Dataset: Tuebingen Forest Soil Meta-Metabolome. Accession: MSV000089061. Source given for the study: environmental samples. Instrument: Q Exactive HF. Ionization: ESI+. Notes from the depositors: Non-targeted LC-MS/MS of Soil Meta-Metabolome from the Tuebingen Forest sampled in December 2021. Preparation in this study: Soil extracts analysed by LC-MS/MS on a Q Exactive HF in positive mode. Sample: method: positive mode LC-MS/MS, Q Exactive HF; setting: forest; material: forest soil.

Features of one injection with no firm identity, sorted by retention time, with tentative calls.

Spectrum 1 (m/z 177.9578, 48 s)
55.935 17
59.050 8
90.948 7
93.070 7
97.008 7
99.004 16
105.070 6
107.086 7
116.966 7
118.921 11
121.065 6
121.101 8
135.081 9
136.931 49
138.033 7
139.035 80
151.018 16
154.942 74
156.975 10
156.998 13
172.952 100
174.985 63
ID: No formula scored well. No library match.

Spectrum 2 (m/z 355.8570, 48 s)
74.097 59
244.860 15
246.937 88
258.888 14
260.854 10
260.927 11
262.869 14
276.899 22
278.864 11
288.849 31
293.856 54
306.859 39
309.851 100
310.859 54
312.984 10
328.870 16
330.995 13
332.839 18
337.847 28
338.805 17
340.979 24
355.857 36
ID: Likely inorganic or metal-containing ion. Estimated probability 0.80.

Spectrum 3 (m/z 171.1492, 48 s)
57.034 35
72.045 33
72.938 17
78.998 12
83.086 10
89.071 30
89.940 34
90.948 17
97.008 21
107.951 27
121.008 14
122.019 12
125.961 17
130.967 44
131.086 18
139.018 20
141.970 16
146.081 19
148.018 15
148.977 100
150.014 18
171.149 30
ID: Tentative composition C9H19N2O+. Some main peaks are unassigned, so the spectrum may be mixed.

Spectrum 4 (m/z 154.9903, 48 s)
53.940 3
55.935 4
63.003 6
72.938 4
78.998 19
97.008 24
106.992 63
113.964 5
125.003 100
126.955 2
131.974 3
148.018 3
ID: Likely iron adduct ion: FeC4H7N2O+. A better scan would help confirm this. Estimated probability 0.89.

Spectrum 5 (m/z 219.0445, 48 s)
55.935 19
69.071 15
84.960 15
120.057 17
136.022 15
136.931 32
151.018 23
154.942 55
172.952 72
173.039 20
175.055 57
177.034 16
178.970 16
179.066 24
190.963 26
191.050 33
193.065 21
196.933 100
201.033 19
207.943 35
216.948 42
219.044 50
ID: Losses from the precursor: H2O to 201.033, CO to 191.050, CO2 to 175.055, CH2O2 to 173.039. No formula scored well. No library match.

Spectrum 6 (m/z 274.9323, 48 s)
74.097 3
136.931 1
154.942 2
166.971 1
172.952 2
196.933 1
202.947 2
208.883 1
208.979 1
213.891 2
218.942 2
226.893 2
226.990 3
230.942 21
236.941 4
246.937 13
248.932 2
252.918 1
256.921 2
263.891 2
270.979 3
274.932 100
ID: Likely inorganic or metal-containing ion. Estimated probability 0.80.

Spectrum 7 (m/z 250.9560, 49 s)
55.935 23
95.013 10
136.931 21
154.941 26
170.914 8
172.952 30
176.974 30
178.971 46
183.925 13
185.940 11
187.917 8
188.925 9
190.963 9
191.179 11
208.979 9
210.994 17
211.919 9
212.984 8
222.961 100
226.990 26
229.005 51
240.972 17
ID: Likely inorganic or metal-containing ion. Estimated probability 0.65.

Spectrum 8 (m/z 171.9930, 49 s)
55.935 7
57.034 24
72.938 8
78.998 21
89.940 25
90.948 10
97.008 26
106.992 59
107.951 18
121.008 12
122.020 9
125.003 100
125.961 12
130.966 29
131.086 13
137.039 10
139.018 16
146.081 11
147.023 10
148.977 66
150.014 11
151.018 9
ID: Likely iron adduct ion: FeC4H8N2O2+. A better scan would help confirm this. Estimated probability 0.92.

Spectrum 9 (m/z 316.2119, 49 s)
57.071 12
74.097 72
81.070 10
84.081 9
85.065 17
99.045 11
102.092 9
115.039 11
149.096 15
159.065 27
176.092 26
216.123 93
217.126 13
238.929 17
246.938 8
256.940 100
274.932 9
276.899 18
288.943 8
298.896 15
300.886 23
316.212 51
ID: C16H30NO5+; most likely C16H29NO5 as [M+H]+. No structure assigned. Estimated probability 0.74.
Possible structures for C16H29NO5 [M+H]+ (probability): COC(=O)CCC(=O)OCCN1C(C)(C)CC(O)CC1(C)C (0.44) | C=C(CC(=O)OC)OOCCN1C(C)(C)CC(O)CC1(C)C (0.07) | none of these (0.49)
Peak formulas, by exact mass: 57.071 = C4H9+ | 74.097 = C4H12N+ | 81.070 = C6H9+ | 84.081 = C5H10N+ | 85.065 = C5H9O+ | 99.045 = C5H7O2+ | 102.092 = C5H12NO+ | 115.039 = C5H7O3+ | 149.096 = C10H13O+ | 159.065 = C7H11O4+ | 176.092 = C7H14NO4+ | 216.123 = C10H18NO4+ | 316.212 = C16H30NO5+ (precursor)

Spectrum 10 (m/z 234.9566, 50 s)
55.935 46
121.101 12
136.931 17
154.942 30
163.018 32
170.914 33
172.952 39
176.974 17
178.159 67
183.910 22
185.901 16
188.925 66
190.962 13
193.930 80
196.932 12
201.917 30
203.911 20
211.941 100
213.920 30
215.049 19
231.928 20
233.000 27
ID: Likely inorganic or metal-containing ion. Estimated probability 0.65.

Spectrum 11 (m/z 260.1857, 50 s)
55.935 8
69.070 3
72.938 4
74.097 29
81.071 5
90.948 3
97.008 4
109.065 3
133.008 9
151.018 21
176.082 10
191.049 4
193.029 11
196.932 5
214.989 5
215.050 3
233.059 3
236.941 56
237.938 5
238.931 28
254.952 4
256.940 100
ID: Tentative composition C13H26NO4+. Some main peaks are unassigned, so the spectrum may be mixed.

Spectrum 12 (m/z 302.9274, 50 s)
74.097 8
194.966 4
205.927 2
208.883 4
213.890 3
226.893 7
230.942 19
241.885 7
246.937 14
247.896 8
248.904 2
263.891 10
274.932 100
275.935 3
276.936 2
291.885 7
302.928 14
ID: Likely inorganic or metal-containing ion. Estimated probability 0.80.

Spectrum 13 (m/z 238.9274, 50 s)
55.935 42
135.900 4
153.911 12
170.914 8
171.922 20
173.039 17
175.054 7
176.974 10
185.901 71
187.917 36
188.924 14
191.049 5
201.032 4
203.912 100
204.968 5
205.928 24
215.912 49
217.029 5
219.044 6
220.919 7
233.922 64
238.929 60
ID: Likely inorganic or metal-containing ion. Estimated probability 0.80.

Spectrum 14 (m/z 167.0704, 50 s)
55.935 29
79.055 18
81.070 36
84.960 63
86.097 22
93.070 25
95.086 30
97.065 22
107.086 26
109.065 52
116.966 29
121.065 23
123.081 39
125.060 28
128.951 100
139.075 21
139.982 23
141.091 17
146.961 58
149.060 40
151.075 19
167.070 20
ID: Losses from the precursor: H2O to 149.060, C2H2O to 125.060, CO2 to 123.081, C3H2O3 to 81.070. By mass alone: 125.060 C7H9O2+, 123.081 C8H11O+, 121.065 C8H9O+, 109.065 C7H9O+, 107.086 C8H11+, 97.065 C6H9O+, 95.086 C7H11+, 93.070 C7H9+, 81.070 C6H9+, 79.055 C6H7+. No formula scored well. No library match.

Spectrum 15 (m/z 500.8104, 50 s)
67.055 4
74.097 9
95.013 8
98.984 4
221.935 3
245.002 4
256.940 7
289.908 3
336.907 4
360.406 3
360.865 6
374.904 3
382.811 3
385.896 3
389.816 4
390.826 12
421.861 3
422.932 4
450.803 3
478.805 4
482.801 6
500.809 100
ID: Likely inorganic or metal-containing ion. Estimated probability 0.65.

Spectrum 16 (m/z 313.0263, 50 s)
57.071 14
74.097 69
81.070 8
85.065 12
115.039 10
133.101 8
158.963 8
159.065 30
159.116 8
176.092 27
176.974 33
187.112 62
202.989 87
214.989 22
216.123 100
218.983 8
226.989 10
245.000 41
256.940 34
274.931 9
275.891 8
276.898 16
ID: By mass alone: 85.065 C5H9O+, 81.070 C6H9+, 74.097 C4H12N+. No formula scored well. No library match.

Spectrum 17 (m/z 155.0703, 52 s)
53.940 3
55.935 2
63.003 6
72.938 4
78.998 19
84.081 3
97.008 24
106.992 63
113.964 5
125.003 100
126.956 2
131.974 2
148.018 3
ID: Tentative composition C8H11O3+. This spectrum alone may not be enough to confirm it. Some main peaks are unassigned, so the spectrum may be mixed.

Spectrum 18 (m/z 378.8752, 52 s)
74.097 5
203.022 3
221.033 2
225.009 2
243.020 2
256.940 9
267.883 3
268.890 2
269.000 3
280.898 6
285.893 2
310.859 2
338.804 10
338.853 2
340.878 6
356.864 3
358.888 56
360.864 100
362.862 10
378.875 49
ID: Likely inorganic or metal-containing ion. Estimated probability 0.80.

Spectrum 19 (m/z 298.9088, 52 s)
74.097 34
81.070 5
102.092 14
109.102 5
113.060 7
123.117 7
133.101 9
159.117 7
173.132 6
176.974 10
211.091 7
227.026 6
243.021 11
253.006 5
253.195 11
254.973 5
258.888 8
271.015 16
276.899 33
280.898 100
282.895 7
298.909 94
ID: Losses from the precursor: H2O to 280.898. By mass alone: 74.097 C4H12N+. No formula scored well. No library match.

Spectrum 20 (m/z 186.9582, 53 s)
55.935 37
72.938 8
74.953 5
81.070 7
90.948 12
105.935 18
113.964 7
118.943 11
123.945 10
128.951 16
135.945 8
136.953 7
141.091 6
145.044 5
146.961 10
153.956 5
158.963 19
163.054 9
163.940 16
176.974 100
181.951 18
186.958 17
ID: Likely inorganic or metal-containing ion. Estimated probability 0.80.

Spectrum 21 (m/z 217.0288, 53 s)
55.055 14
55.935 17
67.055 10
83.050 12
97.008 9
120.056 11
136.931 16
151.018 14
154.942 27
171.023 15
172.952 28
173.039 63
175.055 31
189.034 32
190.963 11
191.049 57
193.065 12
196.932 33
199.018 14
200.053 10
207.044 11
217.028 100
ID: Losses from the precursor: H2O to 199.018, CO to 189.034, CO2 to 173.039, CH2O2 to 171.023. By mass alone: 83.050 C5H7O+. No formula scored well. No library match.

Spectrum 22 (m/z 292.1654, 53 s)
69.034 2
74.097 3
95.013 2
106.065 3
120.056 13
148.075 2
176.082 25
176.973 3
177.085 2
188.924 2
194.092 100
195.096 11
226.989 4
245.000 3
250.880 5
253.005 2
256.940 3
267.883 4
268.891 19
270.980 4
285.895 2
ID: C15H22N3O3+; most likely C15H21N3O3 as [M+H]+. No structure assigned. Estimated probability 0.84.
Peak formulas, by exact mass: 120.056 = C6H6N3+ | 176.082 = C9H10N3O+ | 194.092 = C9H12N3O2+
